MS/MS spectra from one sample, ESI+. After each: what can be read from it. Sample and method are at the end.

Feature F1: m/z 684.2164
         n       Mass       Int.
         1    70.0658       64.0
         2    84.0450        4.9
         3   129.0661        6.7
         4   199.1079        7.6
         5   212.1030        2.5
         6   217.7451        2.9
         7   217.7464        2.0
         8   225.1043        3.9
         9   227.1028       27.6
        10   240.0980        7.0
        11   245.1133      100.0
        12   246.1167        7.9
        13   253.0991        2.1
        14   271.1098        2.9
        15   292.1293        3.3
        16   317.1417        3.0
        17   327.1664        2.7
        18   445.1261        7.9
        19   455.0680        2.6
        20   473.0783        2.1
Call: Small ions: 129.0661 C5H9N2O2+, 70.0658 C4H8N+. Possible markers: 70.0658 (proline immonium). Eluted at 2.5 min.

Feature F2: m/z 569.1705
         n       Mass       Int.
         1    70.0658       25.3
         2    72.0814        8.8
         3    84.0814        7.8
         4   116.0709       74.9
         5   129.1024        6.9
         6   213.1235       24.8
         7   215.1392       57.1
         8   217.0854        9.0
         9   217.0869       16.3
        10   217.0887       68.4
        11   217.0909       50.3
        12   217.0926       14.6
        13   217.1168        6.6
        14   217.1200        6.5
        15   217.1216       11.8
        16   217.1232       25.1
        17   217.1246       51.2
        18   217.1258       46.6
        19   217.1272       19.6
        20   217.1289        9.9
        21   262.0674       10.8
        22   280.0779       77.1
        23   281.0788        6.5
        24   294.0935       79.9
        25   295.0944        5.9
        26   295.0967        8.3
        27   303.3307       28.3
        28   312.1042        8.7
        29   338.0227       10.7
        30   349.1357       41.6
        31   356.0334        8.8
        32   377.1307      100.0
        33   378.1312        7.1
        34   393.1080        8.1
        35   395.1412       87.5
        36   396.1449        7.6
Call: Small ions: 129.1024 C6H13N2O+, 116.0709 C5H10NO2+, 84.0814 C5H10N+, 72.0814 C4H10N+, 70.0658 C4H8N+. Possible markers: 70.0658 (proline immonium). Eluted at 2.8 min.

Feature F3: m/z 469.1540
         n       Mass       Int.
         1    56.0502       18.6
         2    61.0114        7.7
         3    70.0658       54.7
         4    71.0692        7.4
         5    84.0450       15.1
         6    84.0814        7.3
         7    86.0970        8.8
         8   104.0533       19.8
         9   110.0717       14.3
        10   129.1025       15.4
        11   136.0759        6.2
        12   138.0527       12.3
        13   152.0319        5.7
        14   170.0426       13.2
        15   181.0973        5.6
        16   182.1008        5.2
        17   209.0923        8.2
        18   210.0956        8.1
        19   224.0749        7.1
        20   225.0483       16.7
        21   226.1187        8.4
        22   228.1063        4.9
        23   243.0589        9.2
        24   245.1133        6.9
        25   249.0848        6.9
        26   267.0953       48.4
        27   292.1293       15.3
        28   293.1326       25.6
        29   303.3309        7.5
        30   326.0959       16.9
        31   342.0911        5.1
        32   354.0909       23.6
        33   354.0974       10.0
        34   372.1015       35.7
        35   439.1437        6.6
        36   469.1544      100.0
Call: Likely formula C17H26N4O10 ([M+Na]+, ion C17H26N4NaO10+). This ion alone may not settle the call. Eluted at 2.5 min.
Peaks:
- 56.0502 C3H6N+
- 70.0658 C4H8N+
- 84.0450 C4H6NO+
- 84.0814 C5H10N+
- 86.0970 C5H12N+
- 110.0717 C5H8N3+
- 129.1025 C6H13N2O+
- 136.0759 C8H10NO+
- 138.0527 C5H9NNaO2+
- 152.0319 C5H7NNaO3+
- 170.0426 C5H9NNaO4+
- 181.0973 C9H13N2O2+
- 209.0923 C10H13N2O3+
- 225.0483 C7H10N2NaO5+
- 226.1187 C10H16N3O3+
- 243.0589 C7H12N2NaO6+
- 245.1133 C10H17N2O5+
- 249.0848 C10H14N2NaO4+
- 267.0953 C10H16N2NaO5+
- 292.1293 C14H18N3O4+
- 293.1326 C9H22N2NaO7+
- 326.0959 C11H17N3NaO7+
- 342.0911 C11H17N3NaO8+
- 354.0909 C12H17N3NaO8+
- 372.1015 C12H19N3NaO9+ loss of C5H7NO
- 439.1437 C16H24N4NaO9+ loss of CH2O
- 469.1544 C17H26N4NaO10+ precursor

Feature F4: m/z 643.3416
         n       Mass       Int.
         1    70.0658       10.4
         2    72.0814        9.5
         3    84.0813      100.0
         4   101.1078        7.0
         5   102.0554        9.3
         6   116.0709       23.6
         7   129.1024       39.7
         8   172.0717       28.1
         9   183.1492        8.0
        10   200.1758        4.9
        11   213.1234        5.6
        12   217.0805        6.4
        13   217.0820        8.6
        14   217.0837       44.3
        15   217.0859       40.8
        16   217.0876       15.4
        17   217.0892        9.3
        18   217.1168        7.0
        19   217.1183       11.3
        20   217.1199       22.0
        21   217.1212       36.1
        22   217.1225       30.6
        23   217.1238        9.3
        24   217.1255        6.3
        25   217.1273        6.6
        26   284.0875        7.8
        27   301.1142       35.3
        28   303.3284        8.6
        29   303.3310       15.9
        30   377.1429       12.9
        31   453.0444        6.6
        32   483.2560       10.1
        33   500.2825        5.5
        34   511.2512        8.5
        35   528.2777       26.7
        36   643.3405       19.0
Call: Small ions: 172.0717 C6H10N3O3+, 129.1024 C6H13N2O+, 116.0709 C5H10NO2+, 102.0554 C4H8NO2+, 101.1078 C5H13N2+, 84.0813 C5H10N+, 72.0814 C4H10N+, 70.0658 C4H8N+. Possible markers: 84.0813 (lysine or pipecolate immonium). Eluted at 2.8 min.

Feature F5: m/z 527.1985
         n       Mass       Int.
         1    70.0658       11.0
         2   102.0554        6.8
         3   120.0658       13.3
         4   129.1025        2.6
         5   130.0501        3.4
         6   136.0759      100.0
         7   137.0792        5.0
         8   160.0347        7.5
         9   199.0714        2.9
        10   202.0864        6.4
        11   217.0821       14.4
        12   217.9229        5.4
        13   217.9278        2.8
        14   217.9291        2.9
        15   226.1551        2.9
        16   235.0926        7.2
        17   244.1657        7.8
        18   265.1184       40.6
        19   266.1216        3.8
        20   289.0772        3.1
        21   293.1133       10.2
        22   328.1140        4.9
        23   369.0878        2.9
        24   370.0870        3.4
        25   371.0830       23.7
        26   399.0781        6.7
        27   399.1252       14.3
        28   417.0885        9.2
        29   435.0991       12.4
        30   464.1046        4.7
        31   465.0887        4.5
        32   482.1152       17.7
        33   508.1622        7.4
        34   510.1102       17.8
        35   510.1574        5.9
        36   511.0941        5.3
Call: Small ions: 136.0759 C8H10NO+, 120.0658 C4H10NO3+, 102.0554 C4H8NO2+, 70.0658 C4H8N+. Possible markers: 136.0759 (tyrosine immonium). Eluted at 2.4 min.

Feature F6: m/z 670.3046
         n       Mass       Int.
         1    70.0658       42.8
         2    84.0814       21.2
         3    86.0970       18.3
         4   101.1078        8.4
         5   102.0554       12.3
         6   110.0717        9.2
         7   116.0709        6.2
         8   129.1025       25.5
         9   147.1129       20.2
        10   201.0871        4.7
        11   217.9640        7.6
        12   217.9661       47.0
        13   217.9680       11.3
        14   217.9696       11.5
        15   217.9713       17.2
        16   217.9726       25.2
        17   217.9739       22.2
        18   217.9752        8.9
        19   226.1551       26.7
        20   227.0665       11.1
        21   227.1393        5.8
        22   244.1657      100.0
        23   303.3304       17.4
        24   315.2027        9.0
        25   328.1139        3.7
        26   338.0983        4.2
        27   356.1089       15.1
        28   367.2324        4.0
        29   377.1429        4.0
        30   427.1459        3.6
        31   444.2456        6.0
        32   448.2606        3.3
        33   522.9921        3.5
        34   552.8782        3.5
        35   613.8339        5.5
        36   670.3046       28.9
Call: Small ions: 147.1129 C6H15N2O2+, 129.1025 C6H13N2O+, 116.0709 C5H10NO2+, 110.0717 C5H8N3+, 102.0554 C4H8NO2+, 101.1078 C5H13N2+, 86.0970 C5H12N+, 84.0814 C5H10N+, 70.0658 C4H8N+. Possible markers: 86.0970 (leucine or isoleucine immonium), 84.0814 (lysine or pipecolate immonium), 70.0658 (proline immonium). Eluted at 2.9 min.

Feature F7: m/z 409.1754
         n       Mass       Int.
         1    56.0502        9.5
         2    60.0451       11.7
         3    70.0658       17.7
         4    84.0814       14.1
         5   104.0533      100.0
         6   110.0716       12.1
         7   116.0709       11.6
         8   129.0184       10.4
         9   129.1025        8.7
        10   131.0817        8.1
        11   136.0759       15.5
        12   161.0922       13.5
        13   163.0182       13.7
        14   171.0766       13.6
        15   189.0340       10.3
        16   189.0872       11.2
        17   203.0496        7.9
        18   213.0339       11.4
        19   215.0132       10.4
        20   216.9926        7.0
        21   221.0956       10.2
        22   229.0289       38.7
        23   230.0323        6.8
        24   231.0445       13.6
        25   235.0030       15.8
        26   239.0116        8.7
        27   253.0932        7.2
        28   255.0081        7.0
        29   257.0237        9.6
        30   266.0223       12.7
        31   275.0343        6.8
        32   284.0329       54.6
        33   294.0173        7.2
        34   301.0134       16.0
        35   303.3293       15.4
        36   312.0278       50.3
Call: Small ions: 171.0766 C7H11N2O3+, 161.0922 C6H13N2O3+, 136.0759 C8H10NO+, 131.0817 C5H11N2O2+, 129.1025 C6H13N2O+, 129.0184 C5H5O4+, 116.0709 C5H10NO2+, 110.0716 C5H8N3+, 84.0814 C5H10N+, 70.0658 C4H8N+. Possible markers: 136.0759 (tyrosine immonium), 70.0658 (proline immonium). Eluted at 2.7 min.

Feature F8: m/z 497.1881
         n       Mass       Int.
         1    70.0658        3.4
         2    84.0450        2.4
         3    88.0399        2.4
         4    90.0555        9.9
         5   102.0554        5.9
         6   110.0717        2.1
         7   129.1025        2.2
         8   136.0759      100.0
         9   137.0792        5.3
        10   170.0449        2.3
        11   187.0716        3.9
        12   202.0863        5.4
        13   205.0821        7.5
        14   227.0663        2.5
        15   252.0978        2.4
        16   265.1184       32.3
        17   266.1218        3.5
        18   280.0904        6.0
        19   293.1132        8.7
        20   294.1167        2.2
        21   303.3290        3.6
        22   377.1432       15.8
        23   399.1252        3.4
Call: Ion formula probably C21H29N4O10+. Eluted at 2.7 min.
Peaks:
- 90.0555 C3H8NO2+
- 102.0554 C4H8NO2+
- 136.0759 C8H10NO+
- 202.0863 C12H12NO2+
- 205.0821 C7H13N2O5+
- 265.1184 C13H17N2O4+
- 293.1132 C14H17N2O5+
- 377.1432 C14H23N3O9+•

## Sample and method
Organism: Vipera
Instrument: Q Exactive HF
Preparation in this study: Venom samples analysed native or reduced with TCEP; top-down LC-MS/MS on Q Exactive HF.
Sample: treatment: native (not reduced); material: venom
Study: Top-down venomics of 12 turkish viper species
